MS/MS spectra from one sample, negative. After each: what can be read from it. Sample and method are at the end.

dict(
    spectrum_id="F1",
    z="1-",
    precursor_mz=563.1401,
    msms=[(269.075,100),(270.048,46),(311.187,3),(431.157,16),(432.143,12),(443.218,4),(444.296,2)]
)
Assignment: Tentative composition C26H27O14-. This scan alone may not settle the call. Some main peaks are unassigned, so the spectrum may be mixed. Retention time: 2780 s. Collision energy 35.

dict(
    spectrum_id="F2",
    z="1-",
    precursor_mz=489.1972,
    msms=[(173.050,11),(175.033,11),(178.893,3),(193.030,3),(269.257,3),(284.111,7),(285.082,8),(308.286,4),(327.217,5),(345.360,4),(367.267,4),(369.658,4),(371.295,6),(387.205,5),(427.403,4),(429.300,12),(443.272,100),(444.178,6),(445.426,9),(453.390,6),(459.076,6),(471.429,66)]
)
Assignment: Composition C22H33O12-; not identified further. This scan alone may not settle the call. Some main peaks are unassigned, so the spectrum may be mixed. Retention time: 2782 s. Collision energy 35.

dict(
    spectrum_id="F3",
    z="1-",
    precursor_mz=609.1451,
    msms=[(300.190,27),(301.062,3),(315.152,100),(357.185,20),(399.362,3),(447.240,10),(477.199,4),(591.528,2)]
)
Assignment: Composition C27H29O16-; not identified further. This scan alone may not settle the call. Some main peaks are unassigned, so the spectrum may be mixed. Retention time: 2786 s. Collision energy 35.

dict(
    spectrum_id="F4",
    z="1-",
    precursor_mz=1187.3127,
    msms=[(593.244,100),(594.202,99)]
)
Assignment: Tentative composition C54H59O30-. This scan alone may not settle the call. Some main peaks are unassigned, so the spectrum may be mixed. Retention time: 2790 s. Collision energy 35.

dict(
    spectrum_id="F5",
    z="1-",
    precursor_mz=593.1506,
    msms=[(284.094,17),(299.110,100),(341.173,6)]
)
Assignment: Tentative composition C27H29O15-. Another ion of the same compound would help confirm this. Retention time: 2797 s. Collision energy 35.

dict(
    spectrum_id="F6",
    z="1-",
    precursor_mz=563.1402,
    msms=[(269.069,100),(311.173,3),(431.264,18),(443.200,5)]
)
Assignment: Tentative composition C26H27O14-. Another ion of the same compound would help confirm this. Retention time: 2810 s. Collision energy 35.

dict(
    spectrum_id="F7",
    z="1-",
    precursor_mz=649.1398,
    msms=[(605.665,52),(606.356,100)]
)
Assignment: Tentative composition C29H29O17-. This scan alone may not settle the call. Some main peaks are unassigned, so the spectrum may be mixed. Retention time: 2815 s. Collision energy 35.

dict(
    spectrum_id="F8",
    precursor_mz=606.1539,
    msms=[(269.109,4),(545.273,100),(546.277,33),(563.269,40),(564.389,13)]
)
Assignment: Composition C28H29O15-; not identified further. The selected precursor is its M+1 isotope peak. Retention time: 2816 s. Collision energy 35.

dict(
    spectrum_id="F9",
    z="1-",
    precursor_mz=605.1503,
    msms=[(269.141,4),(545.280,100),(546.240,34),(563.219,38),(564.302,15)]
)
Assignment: Composition C28H29O15-; not identified further. This scan alone may not settle the call. Some main peaks are unassigned, so the spectrum may be mixed. Retention time: 2819 s. Collision energy 35.

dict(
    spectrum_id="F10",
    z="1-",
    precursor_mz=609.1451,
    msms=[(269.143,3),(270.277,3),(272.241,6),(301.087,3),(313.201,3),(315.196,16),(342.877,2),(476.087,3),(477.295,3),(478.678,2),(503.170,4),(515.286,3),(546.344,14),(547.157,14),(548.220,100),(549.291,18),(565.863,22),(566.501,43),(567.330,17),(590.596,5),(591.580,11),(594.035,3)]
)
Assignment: Tentative composition C27H29O16-. Some main peaks are unassigned, so the spectrum may be mixed. Retention time: 2821 s. Collision energy 35.

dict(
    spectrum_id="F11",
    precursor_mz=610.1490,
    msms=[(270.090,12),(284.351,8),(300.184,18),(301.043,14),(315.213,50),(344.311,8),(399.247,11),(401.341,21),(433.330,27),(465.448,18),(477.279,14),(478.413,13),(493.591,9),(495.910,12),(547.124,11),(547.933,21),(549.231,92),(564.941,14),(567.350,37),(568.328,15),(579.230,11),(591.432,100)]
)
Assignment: Tentative composition C27H29O16-. The selected precursor is its M+1 isotope peak. Retention time: 2828 s. Collision energy 35.

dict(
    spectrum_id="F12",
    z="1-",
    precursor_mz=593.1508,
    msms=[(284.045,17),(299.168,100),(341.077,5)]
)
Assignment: Composition C27H29O15-; not identified further. This scan alone may not settle the call. Retention time: 2830 s. Collision energy 35.

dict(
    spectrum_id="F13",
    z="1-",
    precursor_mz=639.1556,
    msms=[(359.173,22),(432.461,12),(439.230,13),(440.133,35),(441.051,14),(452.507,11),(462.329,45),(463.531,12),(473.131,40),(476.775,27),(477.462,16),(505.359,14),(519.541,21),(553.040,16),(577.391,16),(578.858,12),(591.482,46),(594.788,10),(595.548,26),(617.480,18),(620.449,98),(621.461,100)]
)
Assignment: Tentative composition C28H31O17-. Some main peaks are unassigned, so the spectrum may be mixed. Retention time: 2832 s. Collision energy 35.

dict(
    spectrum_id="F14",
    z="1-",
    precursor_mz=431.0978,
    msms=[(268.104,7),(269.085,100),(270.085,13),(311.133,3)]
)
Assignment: Composition C21H19O10-; not identified further. This scan alone may not settle the call. Some main peaks are unassigned, so the spectrum may be mixed. Retention time: 2840 s. Collision energy 35.

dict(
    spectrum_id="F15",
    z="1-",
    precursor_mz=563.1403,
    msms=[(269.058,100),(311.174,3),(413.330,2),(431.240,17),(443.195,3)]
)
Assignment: Composition C26H27O14-; not identified further. This scan alone may not settle the call. Some main peaks are unassigned, so the spectrum may be mixed. Retention time: 2841 s. Collision energy 35.

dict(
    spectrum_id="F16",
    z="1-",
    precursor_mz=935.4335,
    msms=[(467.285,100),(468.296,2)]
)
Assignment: Likely formula C20H36O12 ([2M-H]-, ion C40H71O24-). Another ion of the same compound would help confirm this. Estimated probability 0.80. Retention time: 2851 s. Collision energy 35.
Fragment ions: 467.285 C22H43O10-

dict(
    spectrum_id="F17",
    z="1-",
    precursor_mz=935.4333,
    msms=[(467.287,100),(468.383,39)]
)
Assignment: Tentative composition C40H71O24-. Another ion of the same compound would help confirm this. Estimated probability 0.65. Retention time: 2853 s. Collision energy 35.
Fragment ions: 467.287 C22H43O10-

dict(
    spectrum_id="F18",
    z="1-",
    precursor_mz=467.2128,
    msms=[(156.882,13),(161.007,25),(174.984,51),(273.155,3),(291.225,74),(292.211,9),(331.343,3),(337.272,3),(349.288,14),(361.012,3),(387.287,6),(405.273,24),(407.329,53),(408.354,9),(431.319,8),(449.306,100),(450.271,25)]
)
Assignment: Composition C20H35O12-; not identified further. This scan alone may not settle the call. Some main peaks are unassigned, so the spectrum may be mixed. Retention time: 2854 s. Collision energy 35.

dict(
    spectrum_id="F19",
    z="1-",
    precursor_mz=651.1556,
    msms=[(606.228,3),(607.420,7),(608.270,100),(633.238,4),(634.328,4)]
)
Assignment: Tentative composition C29H31O17-. Another ion of the same compound would help confirm this. Some main peaks are unassigned, so the spectrum may be mixed. Retention time: 2854 s. Collision energy 35.

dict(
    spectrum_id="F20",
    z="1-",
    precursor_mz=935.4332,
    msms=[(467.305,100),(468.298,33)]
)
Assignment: Composition C40H71O24-; not identified further. Another ion of the same compound would help confirm this. Retention time: 2855 s. Collision energy 35.

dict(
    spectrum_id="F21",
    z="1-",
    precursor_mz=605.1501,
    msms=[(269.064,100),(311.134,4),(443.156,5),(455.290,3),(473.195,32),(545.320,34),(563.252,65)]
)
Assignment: Tentative composition C28H29O15-. Some main peaks are unassigned, so the spectrum may be mixed. Retention time: 2882 s. Collision energy 35.

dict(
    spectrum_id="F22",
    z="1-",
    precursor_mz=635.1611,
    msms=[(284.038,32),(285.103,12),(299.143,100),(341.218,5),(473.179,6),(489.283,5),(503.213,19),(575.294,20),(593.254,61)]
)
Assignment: Tentative composition C29H31O16-. Retention time: 2908 s. Collision energy 35.

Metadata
Listed for the study as a whole: Petroselinum crispum, blank sample
MS platform: LTQ-FT (Thermo Fisher Scientific)
Run details: cultivar: Paramount; tissue: shoot; treatment: cultivation shelf grown, 15N labeled; organism: Petroselinum crispum
Data set: LC-MS analysis of parsley
Accession: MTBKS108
